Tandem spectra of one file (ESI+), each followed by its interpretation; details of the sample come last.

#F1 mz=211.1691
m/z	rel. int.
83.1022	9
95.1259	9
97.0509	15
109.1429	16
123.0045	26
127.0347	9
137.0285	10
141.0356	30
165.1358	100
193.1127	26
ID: The ion is C13H23O2+. This scan alone may not settle the call. Some main peaks are unassigned, so the spectrum may be mixed. tR 10.4 min.

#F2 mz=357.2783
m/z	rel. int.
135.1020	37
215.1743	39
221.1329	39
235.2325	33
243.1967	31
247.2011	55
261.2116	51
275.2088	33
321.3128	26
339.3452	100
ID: The ion is C24H37O2+. This scan alone may not settle the call. Some main peaks are unassigned, so the spectrum may be mixed. tR 10.4 min.

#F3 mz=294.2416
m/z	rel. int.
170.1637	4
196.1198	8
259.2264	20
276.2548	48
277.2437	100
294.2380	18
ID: The ion is C18H32NO2+. This scan alone may not settle the call. Some main peaks are unassigned, so the spectrum may be mixed. tR 10.4 min.

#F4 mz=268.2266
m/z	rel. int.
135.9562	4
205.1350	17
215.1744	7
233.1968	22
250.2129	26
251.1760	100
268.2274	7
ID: The ion is C16H30NO2+. This scan alone may not settle the call. Some main peaks are unassigned, so the spectrum may be mixed. tR 10.5 min.

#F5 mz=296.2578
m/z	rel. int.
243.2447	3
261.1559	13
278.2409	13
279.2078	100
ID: The ion is C18H34NO2+. Another ion of the same compound would help confirm this. Some main peaks are unassigned, so the spectrum may be mixed. tR 10.5 min.

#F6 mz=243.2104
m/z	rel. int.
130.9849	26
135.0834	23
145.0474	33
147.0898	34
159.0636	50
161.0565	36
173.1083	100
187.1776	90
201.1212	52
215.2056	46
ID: The ion is C18H27+. This scan alone may not settle the call. Some main peaks are unassigned, so the spectrum may be mixed. tR 10.5 min.

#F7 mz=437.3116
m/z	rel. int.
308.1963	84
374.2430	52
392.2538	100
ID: Losses from the precursor: C2H7N to 392.2538. Peaks explained: 392.2538 C21H34N3O4+, 374.2430 C21H32N3O3+, 308.1963 C16H26N3O3+. Best ion formula, uncertain: C23H41N4O4+. tR 10.5 min.

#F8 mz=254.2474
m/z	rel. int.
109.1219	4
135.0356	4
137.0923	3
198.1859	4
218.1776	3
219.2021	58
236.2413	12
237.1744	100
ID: Best ion formula, uncertain: C16H32NO+. Some main peaks are unassigned, so the spectrum may be mixed. tR 10.6 min.

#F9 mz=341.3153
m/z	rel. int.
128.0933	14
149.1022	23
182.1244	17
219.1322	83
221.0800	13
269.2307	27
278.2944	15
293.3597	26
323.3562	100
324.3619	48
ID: Best ion formula, uncertain: C20H41N2O2+. This scan alone may not settle the call. Some main peaks are unassigned, so the spectrum may be mixed. tR 10.6 min.

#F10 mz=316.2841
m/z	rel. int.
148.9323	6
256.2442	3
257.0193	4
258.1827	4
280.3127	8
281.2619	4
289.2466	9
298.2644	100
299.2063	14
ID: Best ion formula, uncertain: C18H38NO3+. tR 10.6 min.

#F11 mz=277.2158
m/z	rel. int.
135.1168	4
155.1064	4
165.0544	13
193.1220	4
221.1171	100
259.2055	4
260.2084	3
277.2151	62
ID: Assigned ions: 259.2055 C18H27O+, 155.1064 C9H15O2+. Best ion formula, uncertain: C18H29O2+. tR 10.8 min.

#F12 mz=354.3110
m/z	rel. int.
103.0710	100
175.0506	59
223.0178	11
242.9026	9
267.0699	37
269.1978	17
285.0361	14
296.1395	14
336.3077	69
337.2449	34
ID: Reads as siloxane background ion. This scan alone may not settle the call. tR 10.8 min.

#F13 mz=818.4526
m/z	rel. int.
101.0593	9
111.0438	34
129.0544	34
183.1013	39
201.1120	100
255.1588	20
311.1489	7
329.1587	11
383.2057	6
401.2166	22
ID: Fragments: 201.1120 C10H17O4+, 183.1013 C10H15O3+, 129.0544 C6H9O3+. Tentatively O=C1CCCCC(=O)OCCCCOC(=O)CCCCC(=O)OCCCCOC(=O)CCCCC(=O)OCCCCOC(=O)CCCCC(=O)OCCCCO1 (C40H64O16, [M+NH4]+). tR 10.8 min.
Possible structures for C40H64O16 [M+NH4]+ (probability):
  O=C1CCCCC(=O)OCCCCOC(=O)CCCCC(=O)OCCCCOC(=O)CCCCC(=O)OCCCCOC(=O)CCCCC(=O)OCCCCO1 0.61
  none of these 0.39

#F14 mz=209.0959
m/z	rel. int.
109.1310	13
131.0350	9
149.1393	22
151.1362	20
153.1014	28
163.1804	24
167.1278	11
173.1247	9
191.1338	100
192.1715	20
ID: The ion is C15H13O+. This scan alone may not settle the call. Some main peaks are unassigned, so the spectrum may be mixed. tR 10.9 min.

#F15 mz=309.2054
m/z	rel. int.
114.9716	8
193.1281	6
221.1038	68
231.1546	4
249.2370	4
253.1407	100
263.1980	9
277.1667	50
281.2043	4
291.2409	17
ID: The ion is C18H29O4+. This scan alone may not settle the call. Some main peaks are unassigned, so the spectrum may be mixed. tR 11.0 min.

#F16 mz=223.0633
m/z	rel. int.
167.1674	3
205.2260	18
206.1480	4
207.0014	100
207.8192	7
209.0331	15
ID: Reads as siloxane background ion. This scan alone may not settle the call. tR 11.0 min.

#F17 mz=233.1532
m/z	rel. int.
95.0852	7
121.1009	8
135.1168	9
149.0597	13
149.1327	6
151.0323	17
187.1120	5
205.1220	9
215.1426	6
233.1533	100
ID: Losses from the precursor: H2O to 215.1426, C2H4 to 205.1220, C2H6O to 187.1120. The ion is C15H21O2+. tR 11.0 min.

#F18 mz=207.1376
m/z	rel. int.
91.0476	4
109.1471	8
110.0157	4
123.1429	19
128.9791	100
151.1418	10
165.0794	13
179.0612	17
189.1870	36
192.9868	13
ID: The ion is C13H19O2+. This scan alone may not settle the call. Some main peaks are unassigned, so the spectrum may be mixed. tR 11.1 min.

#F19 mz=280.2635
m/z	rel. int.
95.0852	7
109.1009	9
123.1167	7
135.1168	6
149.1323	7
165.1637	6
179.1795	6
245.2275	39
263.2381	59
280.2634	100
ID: Losses from the precursor: NH3 to 263.2381, H2O + NH3 to 245.2275. The ion is C18H34NO+. This scan alone may not settle the call. tR 11.1 min.

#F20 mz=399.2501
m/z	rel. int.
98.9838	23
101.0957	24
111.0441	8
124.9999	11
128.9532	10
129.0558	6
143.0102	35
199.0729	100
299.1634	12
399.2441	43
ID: Peaks explained: 199.0729 C6H16O5P+, 143.0102 C2H8O5P+, 124.9999 C2H6O4P+, 111.0441 C6H7O2+, 101.0957 C6H13O+, 98.9838 H4O4P+. Likely Tri(butoxyethyl)phosphate, CCCCOCCOP(=O)(OCCOCCCC)OCCOCCCC (C18H39O7P, [M+H]+). Class: Organic phosphoric acids and derivatives. tR 11.2 min.
Possible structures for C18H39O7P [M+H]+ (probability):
  Tri(butoxyethyl)phosphate, CCCCOCCOP(=O)(OCCOCCCC)OCCOCCCC 0.89
  none of these 0.11

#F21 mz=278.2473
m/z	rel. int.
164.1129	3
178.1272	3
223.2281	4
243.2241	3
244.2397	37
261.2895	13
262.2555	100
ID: The ion is C18H32NO+. This scan alone may not settle the call. tR 11.3 min.

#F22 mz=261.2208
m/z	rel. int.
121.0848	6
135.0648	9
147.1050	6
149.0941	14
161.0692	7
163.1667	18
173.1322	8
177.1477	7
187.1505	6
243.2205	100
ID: Best ion formula, uncertain: C18H29O+. Possibly formed in the source. Some main peaks are unassigned, so the spectrum may be mixed. tR 11.3 min.

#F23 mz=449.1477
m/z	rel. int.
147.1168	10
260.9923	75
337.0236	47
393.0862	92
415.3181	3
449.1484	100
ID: Losses from the precursor: C4H8 to 393.0862. Small ions: 147.1168 C11H15+. tR 11.3 min.

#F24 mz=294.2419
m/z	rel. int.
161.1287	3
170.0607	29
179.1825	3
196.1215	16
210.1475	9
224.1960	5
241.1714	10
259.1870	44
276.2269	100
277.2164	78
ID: Losses from the precursor: NH3 to 277.2164. Best ion formula, uncertain: C18H32NO2+. Some main peaks are unassigned, so the spectrum may be mixed. tR 11.4 min.

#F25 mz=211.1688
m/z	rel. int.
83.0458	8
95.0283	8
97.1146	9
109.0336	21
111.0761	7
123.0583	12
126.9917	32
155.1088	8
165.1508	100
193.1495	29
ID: The ion is C13H23O2+. This scan alone may not settle the call. Some main peaks are unassigned, so the spectrum may be mixed. tR 11.4 min.

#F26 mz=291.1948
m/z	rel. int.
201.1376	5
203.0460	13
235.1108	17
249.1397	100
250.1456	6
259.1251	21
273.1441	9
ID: The ion is C18H27O3+. This scan alone may not settle the call. Some main peaks are unassigned, so the spectrum may be mixed. tR 11.4 min.

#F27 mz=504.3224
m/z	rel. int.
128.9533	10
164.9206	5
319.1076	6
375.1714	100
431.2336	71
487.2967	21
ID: Losses from the precursor: NH3 to 487.2967. Peaks explained: 431.2336 C25H36O4P+, 375.1714 C21H28O4P+. Best ion formula, uncertain: C29H47NO4P+. tR 11.4 min.
Possible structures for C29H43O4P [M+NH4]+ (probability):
  CC(C)(C)c1cc2c(c(C(C)(C)C)c1)OP(=O)(O)Oc1c(cc(C(C)(C)C)cc1C(C)(C)C)C2 0.47
  none of these 0.53

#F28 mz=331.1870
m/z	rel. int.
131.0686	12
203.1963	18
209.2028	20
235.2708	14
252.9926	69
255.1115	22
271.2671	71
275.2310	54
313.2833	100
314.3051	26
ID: Best ion formula, uncertain: C18H28NaO4+. This scan alone may not settle the call. tR 11.5 min.

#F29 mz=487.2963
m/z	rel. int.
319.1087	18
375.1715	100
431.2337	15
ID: Losses from the precursor: C4H8 to 431.2337. Tentatively CC(C)(C)c1cc2c(c(C(C)(C)C)c1)OP(=O)(O)Oc1c(cc(C(C)(C)C)cc1C(C)(C)C)C2 (C29H43O4P, [M+H]+). tR 11.5 min.
Possible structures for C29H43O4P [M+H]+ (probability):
  CC(C)(C)c1cc2c(c(C(C)(C)C)c1)OP(=O)(O)Oc1c(cc(C(C)(C)C)cc1C(C)(C)C)C2 0.54
  CC(C)(C)c1ccc2c(C(C)(C)C)c1Cc1c(C(C)(C)C)ccc(c1C(C)(C)C)OP(=O)(O)O2 0.04
  COP1(=O)Oc2c(cc(C(C)(C)C)cc2C(C)(C)C)-c2cc(C(C)(C)C)cc(C(C)(C)C)c2O1 0.04
  CC(C)(C)c1cc2c(c(C(C)(C)C)c1)Cc1c(cc(C(C)(C)C)cc1C(C)(C)C)OP(=O)(O)O2 0.04
  none of these 0.34

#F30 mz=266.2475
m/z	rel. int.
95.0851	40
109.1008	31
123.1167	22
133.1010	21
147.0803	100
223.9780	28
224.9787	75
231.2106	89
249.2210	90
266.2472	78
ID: Losses from the precursor: NH3 to 249.2210, H2O + NH3 to 231.2106. The ion is C17H32NO+. tR 11.6 min.

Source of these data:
Source: Homo sapiens
Acquired on: LTQ Orbitrap Velos
Sample metadata: method: lipidomics, positive mode; material: Calu-3 2B4 cells; time: 3 hours; treatment: MERS-CoV delta35 mutant infection
Study: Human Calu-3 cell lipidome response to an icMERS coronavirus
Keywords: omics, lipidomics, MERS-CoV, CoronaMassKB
